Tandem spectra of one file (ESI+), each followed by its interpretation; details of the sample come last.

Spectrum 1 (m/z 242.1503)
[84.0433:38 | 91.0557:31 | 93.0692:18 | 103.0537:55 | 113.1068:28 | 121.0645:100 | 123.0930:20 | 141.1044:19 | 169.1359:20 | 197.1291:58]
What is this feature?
Neutral losses: CH3NO to 197.1291, C5H7NO3 to 113.1068. Small ions: 113.1068 C6H13N2+, 103.0537 C8H7+, 93.0692 C7H9+. Tentative formulas, best first: C11H20N3O3+, score 0.17. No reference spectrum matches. RT 69 s.

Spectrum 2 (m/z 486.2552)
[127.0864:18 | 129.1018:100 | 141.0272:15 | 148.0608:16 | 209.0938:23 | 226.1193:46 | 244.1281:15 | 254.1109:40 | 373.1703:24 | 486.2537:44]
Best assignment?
No confident formula. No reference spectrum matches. RT 74 s.

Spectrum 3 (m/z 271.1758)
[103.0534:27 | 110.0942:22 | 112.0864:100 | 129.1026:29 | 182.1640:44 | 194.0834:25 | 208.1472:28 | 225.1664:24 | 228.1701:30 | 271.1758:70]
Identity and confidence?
Neutral losses: HNCO to 228.1701. Tentative formulas, best first: C12H23N4O3+, score 0.89. The first would be C12H22N4O3 as [M+H]+. If C12H23N4O3+: fragments: 228.1701 C11H22N3O2+, 182.1640 C10H20N3+, 129.1026 C6H13N2O+, 112.0864 C5H10N3+, 103.0534 C8H7+. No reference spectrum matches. RT 80 s.

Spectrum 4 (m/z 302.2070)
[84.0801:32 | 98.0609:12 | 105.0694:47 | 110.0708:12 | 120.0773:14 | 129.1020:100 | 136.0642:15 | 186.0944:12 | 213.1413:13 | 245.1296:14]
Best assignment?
Best ion formula, uncertain: C14H28N3O4+. This scan alone may not settle the call. Confidence 0.74. RT 73 s.
Structure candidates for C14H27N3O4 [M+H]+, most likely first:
  CC(=O)NC(CC(C)C)C(=O)NC(CCCCN)C(=O)O 0.13
  none of these 0.87
Peaks:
  129.1020 = C6H13N2O+
  120.0773 = C3H10N3O2+
  110.0708 = C5H8N3+
  105.0694 = C8H9+
  98.0609 = C5H8NO+
  84.0801 = C5H10N+

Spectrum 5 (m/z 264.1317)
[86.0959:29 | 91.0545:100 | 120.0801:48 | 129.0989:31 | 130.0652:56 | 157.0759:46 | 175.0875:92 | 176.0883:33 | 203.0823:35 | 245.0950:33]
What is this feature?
Best ion formula, uncertain: C11H19N3NaO3+. Confidence 0.57. RT 69 s.
Peaks:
  157.0759 = C10H9N2+
  130.0652 = C9H8N+
  120.0801 = C8H10N+
  91.0545 = C7H7+
  86.0959 = C5H12N+

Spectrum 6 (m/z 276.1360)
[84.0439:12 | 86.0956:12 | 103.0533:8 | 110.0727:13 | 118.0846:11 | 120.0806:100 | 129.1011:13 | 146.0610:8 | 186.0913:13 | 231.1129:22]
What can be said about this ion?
Best ion formula, uncertain: C14H18N3O3+. This scan alone may not settle the call. Confidence 0.57. RT 74 s.
Structure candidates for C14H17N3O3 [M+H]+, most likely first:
  Cyclo(S-Phe-S-Gln), NC(=O)CCC1NC(=O)C(Cc2ccccc2)NC1=O 0.35
  none of these 0.65
Peaks:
  231.1129 = C13H15N2O2+ loss of CH3NO
  186.0913 = C12H12NO+ loss of C2H6N2O2
  120.0806 = C8H10N+
  103.0533 = C8H7+
  86.0956 = C5H12N+
  84.0439 = C4H6NO+

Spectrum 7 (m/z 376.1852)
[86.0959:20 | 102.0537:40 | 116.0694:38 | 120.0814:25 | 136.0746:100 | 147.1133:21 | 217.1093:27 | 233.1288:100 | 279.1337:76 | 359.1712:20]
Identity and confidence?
C19H26N3O5+; most likely C19H25N3O5 as [M+H]+. No structure assigned. This scan alone may not settle the call. Confidence 0.72. RT 69 s.
Structure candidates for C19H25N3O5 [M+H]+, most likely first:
  Pro-Tyr-Pro, O=C(NC(Cc1ccc(O)cc1)C(=O)N1CCCC1C(=O)O)C1CCCN1 0.22
  Tyr-Pro-Pro, NC(Cc1ccc(O)cc1)C(=O)N1CCCC1C(=O)N1CCCC1C(=O)O 0.07
  O=C(NC(Cc1cccc(O)c1)C(=O)N1CCCC1C(=O)O)C1CCCN1 (in silico) 0.03
  none of these 0.68
Peaks:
  279.1337 = C14H19N2O4+ loss of C5H7NO
  233.1288 = C13H17N2O2+
  217.1093 = C13H15NO2+•
  147.1133 = C6H15N2O2+
  136.0746 = C8H10NO+
  120.0814 = C8H10N+
  86.0959 = C5H12N+

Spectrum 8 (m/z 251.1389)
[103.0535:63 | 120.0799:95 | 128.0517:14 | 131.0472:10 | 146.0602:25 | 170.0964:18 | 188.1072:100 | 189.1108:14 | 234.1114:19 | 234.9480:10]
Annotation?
C13H19N2O3+; most likely C13H18N2O3 as [M+H]+. No structure assigned. Confidence 0.90. RT 80 s.
Structure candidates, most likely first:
  2-(4-aminobutanoylamino)-3-phenylpropanoic acid, NCCCC(=O)NC(Cc1ccccc1)C(=O)O as [M+H]+ (in silico) 0.22
  2-(but-3-enoylamino)-3-phenylpropanoic acid, C=CCC(=O)NC(Cc1ccccc1)C(=O)O as [M+NH4]+ 0.05
  none of these 0.73
Peaks:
  234.1114 = C13H16NO3+ loss of NH3
  188.1072 = C12H14NO+ loss of CH5NO2
  170.0964 = C12H12N+ loss of CH7NO3
  146.0602 = C9H8NO+
  120.0799 = C8H10N+
  103.0535 = C8H7+

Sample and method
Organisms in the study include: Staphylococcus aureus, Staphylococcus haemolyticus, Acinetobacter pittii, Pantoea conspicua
Instrument: maXis
Extract: 50% methanol
Method: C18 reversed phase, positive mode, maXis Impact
Material: bacterial isolate extract
Project: Metabolome vs Metagenome Project
MassIVE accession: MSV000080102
